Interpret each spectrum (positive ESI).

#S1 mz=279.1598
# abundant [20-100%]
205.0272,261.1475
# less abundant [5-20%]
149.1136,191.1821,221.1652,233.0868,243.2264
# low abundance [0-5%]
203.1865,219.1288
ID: Ion formula C16H23O4+; adduct and structure open. A better scan would help confirm this. Much of the strong signal is not assigned to this ion. Elutes at 2.6 min.

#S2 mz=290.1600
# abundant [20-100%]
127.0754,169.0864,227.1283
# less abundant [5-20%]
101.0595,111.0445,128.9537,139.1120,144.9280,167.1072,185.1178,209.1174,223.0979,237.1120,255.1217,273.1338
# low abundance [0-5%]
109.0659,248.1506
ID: C13H24NO6+; most likely C13H20O6 as [M+NH4]+. No structure assigned. Confidence 0.89. Elutes at 2.6 min.
Structure candidates for C13H20O6 [M+NH4]+, most likely first: 6,8-dioxotridecanedioic acid, O=C(O)CCCCC(=O)CC(=O)CCCCC(=O)O 5%; CCC1CC(=O)OC(C)CC(=O)OC(C)CC(=O)O1 3%; CC(C)(CC(=O)CC(=O)CC(C)(C)C(=O)O)C(=O)O (in silico) 3%; not listed 89%
Peak formulas, by exact mass: m/z 101.0595 C5H9O2+; m/z 109.0659 C7H9O+; m/z 111.0445 C6H7O2+; m/z 127.0754 C7H11O2+; m/z 139.1120 C9H15O+; m/z 167.1072 C10H15O2+; m/z 169.0864 C9H13O3+; m/z 185.1178 C10H17O3+; m/z 209.1174 C12H17O3+ (loss of CH7NO3); m/z 223.0979 C12H15O4+ (loss of CH9NO2); m/z 227.1283 C12H19O4+ (loss of CH5NO2); m/z 237.1120 C13H17O4+ (loss of 2 H2O + NH3); m/z 248.1506 C11H22NO5+ (loss of C2H2O); m/z 255.1217 C13H19O5+ (loss of H2O + NH3); m/z 273.1338 C13H21O6+ (loss of NH3)

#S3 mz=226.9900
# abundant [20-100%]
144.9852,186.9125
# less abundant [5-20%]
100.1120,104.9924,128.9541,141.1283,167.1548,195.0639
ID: Probably not a sample metabolite as such: salt cluster ion, C4H7O5Na4+. A better scan would help confirm this. Confidence 0.93. Elutes at 2.7 min.

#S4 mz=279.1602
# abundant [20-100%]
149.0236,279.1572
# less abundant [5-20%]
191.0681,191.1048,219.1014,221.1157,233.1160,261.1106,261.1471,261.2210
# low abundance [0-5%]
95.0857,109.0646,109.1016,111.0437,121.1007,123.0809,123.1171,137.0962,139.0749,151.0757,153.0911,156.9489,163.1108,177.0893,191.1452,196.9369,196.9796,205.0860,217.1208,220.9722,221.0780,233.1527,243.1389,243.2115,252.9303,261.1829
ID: C16H23O4+; most likely C16H22O4 as [M+H]+. No structure assigned. Confidence 0.74. Elutes at 2.8 min.
Structure candidates for C16H22O4 [M+H]+, most likely first: Dibutyl phthalate, CCCCOC(=O)c1ccccc1C(=O)OCCCC 8%; Octyl hydrogen phthalate, CCCCCCCCOC(=O)c1ccccc1C(=O)O 3%; not listed 89%
Peak formulas, by exact mass: m/z 95.0857 C7H11+; m/z 109.0646 C7H9O+; m/z 109.1016 C8H13+; m/z 111.0437 C6H7O2+; m/z 121.1007 C9H13+; m/z 123.0809 C8H11O+; m/z 123.1171 C9H15+; m/z 137.0962 C9H13O+; m/z 139.0749 C8H11O2+; m/z 149.0236 C8H5O3+; m/z 151.0757 C9H11O2+; m/z 153.0911 C9H13O2+; m/z 163.1108 C11H15O+; m/z 205.0860 C12H13O3+ (loss of C4H10O); m/z 217.1208 C14H17O2+ (loss of C2H6O2); m/z 219.1014 C13H15O3+ (loss of C3H8O); m/z 221.1157 C13H17O3+ (loss of C3H6O); m/z 233.1160 C14H17O3+ (loss of C2H6O); m/z 233.1527 C15H21O2+ (loss of CH2O2); m/z 243.1389 C16H19O2+ (loss of 2 H2O); m/z 261.1471 C16H21O3+ (loss of H2O); m/z 279.1572 C16H23O4+ (precursor)

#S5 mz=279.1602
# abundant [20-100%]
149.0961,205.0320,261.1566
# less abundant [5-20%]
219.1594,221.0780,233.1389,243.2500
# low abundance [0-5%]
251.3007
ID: Ion formula probably C16H23O4+. A better scan would help confirm this. Much of the strong signal is not assigned to this ion. Elutes at 2.8 min.

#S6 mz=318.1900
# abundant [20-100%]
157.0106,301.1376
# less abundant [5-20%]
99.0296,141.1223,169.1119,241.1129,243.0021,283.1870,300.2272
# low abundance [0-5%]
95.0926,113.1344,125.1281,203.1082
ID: Ion formula C15H28NO6+; adduct and structure open. A better scan would help confirm this. Much of the strong signal is not assigned to this ion. Elutes at 2.9 min.

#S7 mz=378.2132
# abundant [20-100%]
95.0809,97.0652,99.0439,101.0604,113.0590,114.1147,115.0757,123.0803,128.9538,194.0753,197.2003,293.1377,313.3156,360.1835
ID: Ion formula probably C17H32NO8+. This spectrum alone may not be enough to confirm it. Confidence 0.67. Elutes at 2.9 min.
Peak formulas, by exact mass: m/z 97.0652 C6H9O+; m/z 99.0439 C5H7O2+; m/z 101.0604 C5H9O2+; m/z 113.0590 C6H9O2+; m/z 115.0757 C6H11O2+; m/z 123.0803 C8H11O+; m/z 293.1377 C16H21O5+ (loss of CH11NO3)

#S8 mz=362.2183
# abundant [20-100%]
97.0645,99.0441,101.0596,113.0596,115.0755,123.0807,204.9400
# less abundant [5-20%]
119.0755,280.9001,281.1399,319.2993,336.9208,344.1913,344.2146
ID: Ion formula probably C17H32NO7+. This spectrum alone may not be enough to confirm it. Confidence 0.57. Elutes at 2.9 min.
Peak formulas, by exact mass: m/z 97.0645 C6H9O+; m/z 99.0441 C5H7O2+; m/z 101.0596 C5H9O2+; m/z 113.0596 C6H9O2+; m/z 115.0755 C6H11O2+; m/z 123.0807 C8H11O+; m/z 281.1399 C15H21O5+ (loss of C2H11NO2)

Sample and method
Mass spectrometer: LTQ Velos ETD
Run type: blank
Method: lipidomics LC-MS/MS positive mode
Dataset: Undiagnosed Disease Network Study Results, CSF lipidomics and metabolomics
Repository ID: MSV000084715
